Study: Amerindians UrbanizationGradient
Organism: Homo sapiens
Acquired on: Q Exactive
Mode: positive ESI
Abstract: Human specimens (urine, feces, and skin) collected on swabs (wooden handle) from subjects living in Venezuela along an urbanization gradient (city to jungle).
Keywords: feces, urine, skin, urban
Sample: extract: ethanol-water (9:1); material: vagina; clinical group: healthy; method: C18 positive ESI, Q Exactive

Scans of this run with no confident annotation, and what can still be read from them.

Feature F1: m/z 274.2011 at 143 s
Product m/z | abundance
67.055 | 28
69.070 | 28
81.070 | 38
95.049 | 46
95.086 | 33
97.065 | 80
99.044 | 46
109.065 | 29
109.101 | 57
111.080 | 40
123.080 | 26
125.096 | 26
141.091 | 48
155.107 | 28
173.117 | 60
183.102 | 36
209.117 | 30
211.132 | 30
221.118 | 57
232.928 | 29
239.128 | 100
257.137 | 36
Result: Tentative composition C14H28NO4+. (p = 0.70).
Fragment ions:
- m/z 67.055 C5H7+
- m/z 69.070 C5H9+
- m/z 81.070 C6H9+
- m/z 95.049 C6H7O+
- m/z 95.086 C7H11+
- m/z 97.065 C6H9O+
- m/z 99.044 C5H7O2+
- m/z 109.065 C7H9O+
- m/z 109.101 C8H13+
- m/z 111.080 C7H11O+
- m/z 141.091 C8H13O2+
- m/z 155.107 C9H15O2+
- m/z 173.117 C9H17O3+
- m/z 211.132 C12H19O3+

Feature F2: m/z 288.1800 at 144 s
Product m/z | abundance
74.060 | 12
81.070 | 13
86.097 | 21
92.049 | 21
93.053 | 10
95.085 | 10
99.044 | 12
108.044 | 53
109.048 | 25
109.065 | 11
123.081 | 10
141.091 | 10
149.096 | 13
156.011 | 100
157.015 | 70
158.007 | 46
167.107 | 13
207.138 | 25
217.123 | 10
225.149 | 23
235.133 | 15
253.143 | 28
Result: Tentative composition C14H26NO5+. A better scan would help confirm this. (p = 0.80).
Fragment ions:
- m/z 74.060 C3H8NO+
- m/z 81.070 C6H9+
- m/z 86.097 C5H12N+
- m/z 92.049 C6H6N+
- m/z 95.085 C7H11+
- m/z 99.044 C5H7O2+
- m/z 108.044 C6H6NO+
- m/z 109.065 C7H9O+
- m/z 141.091 C8H13O2+
- m/z 149.096 C10H13O+
- m/z 167.107 C10H15O2+
- m/z 207.138 C13H19O2+
- m/z 217.123 C14H17O2+
- m/z 225.149 C13H21O3+
- m/z 235.133 C14H19O3+
- m/z 253.143 C14H21O4+

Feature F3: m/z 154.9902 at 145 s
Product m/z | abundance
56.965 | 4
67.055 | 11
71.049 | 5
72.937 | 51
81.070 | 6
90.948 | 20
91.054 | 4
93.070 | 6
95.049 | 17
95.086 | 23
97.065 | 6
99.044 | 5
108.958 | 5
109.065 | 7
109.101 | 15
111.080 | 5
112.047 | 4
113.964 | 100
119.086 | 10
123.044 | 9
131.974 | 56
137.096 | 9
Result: Probably not a sample metabolite as such: iron adduct ion, FeC4H7N2O+. (p = 0.92)

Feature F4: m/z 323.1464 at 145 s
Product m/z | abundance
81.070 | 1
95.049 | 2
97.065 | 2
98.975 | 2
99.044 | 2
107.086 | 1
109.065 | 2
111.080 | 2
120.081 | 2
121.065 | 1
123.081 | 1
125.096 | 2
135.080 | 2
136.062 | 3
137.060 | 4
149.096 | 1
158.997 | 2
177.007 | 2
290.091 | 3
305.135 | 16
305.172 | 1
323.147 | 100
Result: Mass differences fit H2O to 305.135. Fragments with one fitting formula: 120.081 C8H10N+, 107.086 C8H11+, 81.070 C6H9+. Formula candidates: C12H23N2O8+ (75% of fragment height). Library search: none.

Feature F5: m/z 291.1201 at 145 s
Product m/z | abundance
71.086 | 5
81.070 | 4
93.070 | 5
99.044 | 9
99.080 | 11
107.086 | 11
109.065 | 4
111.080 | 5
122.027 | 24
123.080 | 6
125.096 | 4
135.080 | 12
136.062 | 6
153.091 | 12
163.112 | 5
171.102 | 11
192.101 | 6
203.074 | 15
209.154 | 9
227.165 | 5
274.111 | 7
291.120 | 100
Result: Tentative composition C14H20NaO5+. (p = 0.70).
Fragment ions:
- m/z 71.086 C5H11+
- m/z 81.070 C6H9+
- m/z 93.070 C7H9+
- m/z 99.044 C5H7O2+
- m/z 99.080 C6H11O+
- m/z 107.086 C8H11+
- m/z 109.065 C7H9O+
- m/z 111.080 C7H11O+
- m/z 135.080 C9H11O+
- m/z 153.091 C9H13O2+
- m/z 163.112 C11H15O+
- m/z 171.102 C9H15O3+
- m/z 291.120 C14H20NaO5+ precursor

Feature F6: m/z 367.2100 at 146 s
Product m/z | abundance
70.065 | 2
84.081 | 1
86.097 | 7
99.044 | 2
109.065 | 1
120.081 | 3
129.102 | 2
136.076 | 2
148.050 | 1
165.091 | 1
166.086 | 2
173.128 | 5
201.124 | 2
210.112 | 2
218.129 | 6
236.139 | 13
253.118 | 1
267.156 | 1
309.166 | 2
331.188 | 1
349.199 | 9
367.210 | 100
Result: Mass differences fit H2O to 349.199. Fragments with one fitting formula: 120.081 C8H10N+, 86.097 C5H12N+, 84.081 C5H10N+, 70.065 C4H8N+. No confident formula. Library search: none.

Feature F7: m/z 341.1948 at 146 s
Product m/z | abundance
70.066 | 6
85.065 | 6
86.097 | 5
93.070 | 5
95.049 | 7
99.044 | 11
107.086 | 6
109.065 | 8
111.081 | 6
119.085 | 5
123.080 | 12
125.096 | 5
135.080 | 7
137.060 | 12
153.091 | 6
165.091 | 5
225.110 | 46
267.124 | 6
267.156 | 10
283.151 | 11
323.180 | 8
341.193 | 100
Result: Fragments with one fitting formula: 119.085 C9H11+, 107.086 C8H11+, 93.070 C7H9+, 86.097 C5H12N+, 70.066 C4H8N+. No confident formula. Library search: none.

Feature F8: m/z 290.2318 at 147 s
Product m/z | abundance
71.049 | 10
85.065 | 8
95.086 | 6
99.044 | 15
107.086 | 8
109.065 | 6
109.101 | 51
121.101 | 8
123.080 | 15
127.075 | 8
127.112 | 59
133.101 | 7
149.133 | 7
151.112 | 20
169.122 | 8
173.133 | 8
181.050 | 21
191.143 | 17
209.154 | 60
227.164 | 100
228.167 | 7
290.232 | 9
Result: Likely formula C15H28O4 ([M+NH4]+, ion C15H32NO4+). (p = 0.85).
Fragment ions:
- m/z 71.049 C4H7O+
- m/z 85.065 C5H9O+
- m/z 95.086 C7H11+
- m/z 99.044 C5H7O2+
- m/z 107.086 C8H11+
- m/z 109.065 C7H9O+
- m/z 109.101 C8H13+
- m/z 127.075 C7H11O2+
- m/z 127.112 C8H15O+
- m/z 149.133 C11H17+
- m/z 151.112 C10H15O+
- m/z 173.133 C13H17+
- m/z 191.143 C13H19O+
- m/z 209.154 C13H21O2+
- m/z 227.164 C13H23O3+
- m/z 290.232 C15H32NO4+ precursor

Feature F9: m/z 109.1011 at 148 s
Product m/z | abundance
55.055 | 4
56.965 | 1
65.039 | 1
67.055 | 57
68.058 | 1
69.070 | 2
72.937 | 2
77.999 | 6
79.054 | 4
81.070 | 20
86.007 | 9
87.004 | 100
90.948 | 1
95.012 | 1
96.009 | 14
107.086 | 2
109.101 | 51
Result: Composition C8H13+; not identified further.

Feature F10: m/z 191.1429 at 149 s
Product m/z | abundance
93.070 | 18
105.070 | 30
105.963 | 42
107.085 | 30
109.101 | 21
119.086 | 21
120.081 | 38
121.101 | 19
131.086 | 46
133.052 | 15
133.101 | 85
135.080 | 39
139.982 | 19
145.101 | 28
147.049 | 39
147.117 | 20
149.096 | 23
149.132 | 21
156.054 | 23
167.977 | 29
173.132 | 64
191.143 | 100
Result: Mass differences fit H2O to 173.132, C3H6 to 149.096, C2H6O to 145.101, C4H8 to 135.080. Formula candidates: C13H19O+ (70% of fragment height). If C13H19O+: fragments: 173.132 C13H17+, 149.132 C11H17+, 149.096 C10H13O+, 147.117 C11H15+, 145.101 C11H13+, 135.080 C9H11O+, 131.086 C10H11+, 119.086 C9H11+, 109.101 C8H13+, 107.085 C8H11+, 105.070 C8H9+, 93.070 C7H9+. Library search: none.

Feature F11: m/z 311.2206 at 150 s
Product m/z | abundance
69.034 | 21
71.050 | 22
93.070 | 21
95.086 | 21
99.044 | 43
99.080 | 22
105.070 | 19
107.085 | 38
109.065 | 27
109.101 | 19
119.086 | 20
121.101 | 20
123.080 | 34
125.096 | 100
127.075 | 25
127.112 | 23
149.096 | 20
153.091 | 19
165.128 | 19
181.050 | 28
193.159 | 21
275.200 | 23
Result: Tentatively the lipid FA 18:3;O2 (C18H30O4, [M+H]+). (p = 0.57).
Fragment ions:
- m/z 69.034 C4H5O+
- m/z 71.050 C4H7O+
- m/z 93.070 C7H9+
- m/z 95.086 C7H11+
- m/z 99.044 C5H7O2+
- m/z 99.080 C6H11O+
- m/z 105.070 C8H9+
- m/z 107.085 C8H11+
- m/z 109.065 C7H9O+
- m/z 109.101 C8H13+
- m/z 119.086 C9H11+
- m/z 127.075 C7H11O2+
- m/z 127.112 C8H15O+
- m/z 149.096 C10H13O+
- m/z 153.091 C9H13O2+
- m/z 165.128 C11H17O+
- m/z 193.159 C13H21O+
- m/z 275.200 C18H27O2+

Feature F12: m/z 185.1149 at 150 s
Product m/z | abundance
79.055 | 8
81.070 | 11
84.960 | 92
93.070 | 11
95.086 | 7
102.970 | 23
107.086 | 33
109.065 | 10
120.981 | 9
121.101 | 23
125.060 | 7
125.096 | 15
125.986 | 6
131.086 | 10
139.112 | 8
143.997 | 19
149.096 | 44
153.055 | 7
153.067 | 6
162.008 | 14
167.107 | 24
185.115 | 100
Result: No confident formula. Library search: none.

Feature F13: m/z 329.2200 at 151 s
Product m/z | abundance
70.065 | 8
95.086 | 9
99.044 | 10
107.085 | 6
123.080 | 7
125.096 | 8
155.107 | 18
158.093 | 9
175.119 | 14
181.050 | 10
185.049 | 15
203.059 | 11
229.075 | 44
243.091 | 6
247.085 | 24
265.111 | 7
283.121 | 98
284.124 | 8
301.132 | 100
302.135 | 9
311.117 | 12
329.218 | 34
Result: Tentative composition C15H29N4O4+. A better scan would help confirm this. Some main peaks are unassigned, so the spectrum may be mixed.

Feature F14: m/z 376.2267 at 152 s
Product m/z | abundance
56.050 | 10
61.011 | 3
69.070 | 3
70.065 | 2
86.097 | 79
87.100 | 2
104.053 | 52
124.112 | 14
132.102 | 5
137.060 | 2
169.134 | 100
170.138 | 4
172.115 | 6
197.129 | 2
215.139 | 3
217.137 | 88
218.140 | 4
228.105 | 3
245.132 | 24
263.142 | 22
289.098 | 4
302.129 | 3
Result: [M+H]+ of C17H33N3O4S; a weak lead is Met-Leu-Leu, CSCCC(N)C(=O)NC(CC(C)C)C(=O)NC(CC(C)C)C(=O)O or something close to it. (p = 0.52).
Fragment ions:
- m/z 56.050 C3H6N+
- m/z 86.097 C5H12N+
- m/z 104.053 C4H10NS+
- m/z 124.112 C8H14N+
- m/z 132.102 C6H14NO2+
- m/z 169.134 C9H17N2O+
- m/z 172.115 C9H18NS+
- m/z 217.137 C10H21N2OS+
- m/z 245.132 C11H21N2O2S+
- m/z 263.142 C11H23N2O3S+

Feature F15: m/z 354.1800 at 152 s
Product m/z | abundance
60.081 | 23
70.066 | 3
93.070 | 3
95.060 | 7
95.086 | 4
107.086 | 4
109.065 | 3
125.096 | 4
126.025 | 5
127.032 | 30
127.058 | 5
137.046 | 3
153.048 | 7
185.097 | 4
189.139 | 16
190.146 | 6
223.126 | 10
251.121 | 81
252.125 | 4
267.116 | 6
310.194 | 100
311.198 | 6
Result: Fragments with one fitting formula: 95.060 C5H7N2+, 60.081 C3H10N+. No confident formula. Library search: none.

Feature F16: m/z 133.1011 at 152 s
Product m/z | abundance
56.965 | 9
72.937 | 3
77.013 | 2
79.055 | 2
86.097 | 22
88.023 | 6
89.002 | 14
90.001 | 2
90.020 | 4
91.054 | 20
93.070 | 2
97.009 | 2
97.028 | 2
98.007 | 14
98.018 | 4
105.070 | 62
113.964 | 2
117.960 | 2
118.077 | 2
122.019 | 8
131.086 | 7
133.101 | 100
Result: Mass differences fit C2H4 to 105.070, C3H6 to 91.054. Fragments with one fitting formula: 131.086 C10H11+, 105.070 C8H9+, 91.054 C7H7+. No confident formula. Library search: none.

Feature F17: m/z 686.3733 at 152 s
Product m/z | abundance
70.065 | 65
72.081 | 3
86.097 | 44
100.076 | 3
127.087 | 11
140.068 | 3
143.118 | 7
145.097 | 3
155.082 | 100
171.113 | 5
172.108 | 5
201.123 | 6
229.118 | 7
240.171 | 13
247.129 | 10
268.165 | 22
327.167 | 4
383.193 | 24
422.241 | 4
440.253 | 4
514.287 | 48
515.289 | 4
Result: Fragments with one fitting formula: 143.118 C7H15N2O+, 86.097 C5H12N+, 70.065 C4H8N+. No confident formula. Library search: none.

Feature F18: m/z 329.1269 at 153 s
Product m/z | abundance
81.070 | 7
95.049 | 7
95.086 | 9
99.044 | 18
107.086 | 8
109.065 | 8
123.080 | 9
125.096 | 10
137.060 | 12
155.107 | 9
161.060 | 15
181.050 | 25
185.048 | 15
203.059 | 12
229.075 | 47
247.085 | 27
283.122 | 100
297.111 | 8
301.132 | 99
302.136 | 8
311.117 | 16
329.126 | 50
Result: Mass differences fit H2O to 311.117, CO to 301.132, CH2O2 to 283.122. Fragments with one fitting formula: 107.086 C8H11+, 95.086 C7H11+, 81.070 C6H9+. Formula candidates: C12H27O6P2+ (93% of fragment height). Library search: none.

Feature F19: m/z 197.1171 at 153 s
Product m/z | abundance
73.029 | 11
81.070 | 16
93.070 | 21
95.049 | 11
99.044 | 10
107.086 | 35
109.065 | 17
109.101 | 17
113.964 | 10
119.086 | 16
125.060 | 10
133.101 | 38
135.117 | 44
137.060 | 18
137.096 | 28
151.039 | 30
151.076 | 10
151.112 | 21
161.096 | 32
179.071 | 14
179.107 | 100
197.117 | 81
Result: Likely Loliolide, CC1(C)CC(O)CC2(C)OC(=O)C=C12 (C11H16O3, [M+H]+). Likely class: Benzofurans. (p = 0.81).
Structure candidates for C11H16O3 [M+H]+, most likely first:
- 81% Loliolide, CC1(C)CC(O)CC2(C)OC(=O)C=C12
- 19% none of these
Fragment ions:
- m/z 73.029 C3H5O2+
- m/z 81.070 C6H9+
- m/z 93.070 C7H9+
- m/z 95.049 C6H7O+
- m/z 99.044 C5H7O2+
- m/z 107.086 C8H11+
- m/z 109.065 C7H9O+
- m/z 109.101 C8H13+
- m/z 119.086 C9H11+
- m/z 125.060 C7H9O2+
- m/z 135.117 C10H15+
- m/z 137.060 C8H9O2+
- m/z 137.096 C9H13O+
- m/z 151.076 C9H11O2+
- m/z 151.112 C10H15O+
- m/z 161.096 C11H13O+
- m/z 179.107 C11H15O2+
- m/z 197.117 C11H17O3+ precursor

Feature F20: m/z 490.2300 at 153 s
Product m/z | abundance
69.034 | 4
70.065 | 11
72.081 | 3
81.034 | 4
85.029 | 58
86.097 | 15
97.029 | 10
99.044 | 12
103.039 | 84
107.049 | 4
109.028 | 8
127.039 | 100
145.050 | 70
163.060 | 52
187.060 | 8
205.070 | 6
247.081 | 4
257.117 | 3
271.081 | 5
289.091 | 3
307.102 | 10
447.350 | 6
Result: [M+NH4]+ of C22H32O11; a weak lead is CC(CCc1ccc(O)cc1)OC1OC(COC(=O)CC(C)(O)CC(=O)O)C(O)C(O)C1O or something close to it. (p = 0.51).
Structure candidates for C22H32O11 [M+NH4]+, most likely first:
- 24% CC(CCc1ccc(O)cc1)OC1OC(COC(=O)CC(C)(O)CC(=O)O)C(O)C(O)C1O
- 76% none of these
Fragment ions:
- m/z 85.029 C4H5O2+
- m/z 97.029 C5H5O2+
- m/z 99.044 C5H7O2+
- m/z 103.039 C4H7O3+
- m/z 107.049 C7H7O+
- m/z 109.028 C6H5O2+
- m/z 127.039 C6H7O3+
- m/z 145.050 C6H9O4+
- m/z 163.060 C6H11O5+
- m/z 187.060 C8H11O5+
- m/z 205.070 C8H13O6+
- m/z 271.081 C12H15O7+
- m/z 307.102 C12H19O9+

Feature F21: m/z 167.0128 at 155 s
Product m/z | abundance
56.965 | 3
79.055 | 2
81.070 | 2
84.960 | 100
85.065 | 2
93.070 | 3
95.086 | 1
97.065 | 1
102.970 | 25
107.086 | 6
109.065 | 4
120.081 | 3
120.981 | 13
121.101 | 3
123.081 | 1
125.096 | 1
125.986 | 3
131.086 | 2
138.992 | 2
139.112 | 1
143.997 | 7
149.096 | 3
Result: Reads as inorganic or metal-containing ion. (p = 0.80)

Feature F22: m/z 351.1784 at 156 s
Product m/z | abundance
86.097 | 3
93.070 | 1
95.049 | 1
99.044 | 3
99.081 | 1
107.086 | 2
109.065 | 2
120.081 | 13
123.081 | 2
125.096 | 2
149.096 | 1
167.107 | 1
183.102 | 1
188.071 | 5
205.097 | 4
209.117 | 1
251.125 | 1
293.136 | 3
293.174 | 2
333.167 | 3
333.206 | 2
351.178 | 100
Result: Mass differences fit H2O to 333.167. Fragments with one fitting formula: 120.081 C8H10N+, 109.065 C7H9O+, 107.086 C8H11+, 93.070 C7H9+, 86.097 C5H12N+. No confident formula. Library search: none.
